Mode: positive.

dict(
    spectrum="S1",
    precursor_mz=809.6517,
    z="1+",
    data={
    749.634: (100, "C45H86N2O4P+ (C2H4O2 lost)"),
    750.594: (63, "C45H83O6P+•"),
    184.061: 63,
    791.715: 12,
    625.609: 12,
    626.680: 8
}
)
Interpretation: Tentatively the lipid SM 42:4;O2 (C47H89N2O6P, [M+H]+). A better scan would help confirm this. (p = 0.68). Retention time: 21.2 min.

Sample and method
Species: Homo sapiens
Instrument: LTQ Velos ETD
Study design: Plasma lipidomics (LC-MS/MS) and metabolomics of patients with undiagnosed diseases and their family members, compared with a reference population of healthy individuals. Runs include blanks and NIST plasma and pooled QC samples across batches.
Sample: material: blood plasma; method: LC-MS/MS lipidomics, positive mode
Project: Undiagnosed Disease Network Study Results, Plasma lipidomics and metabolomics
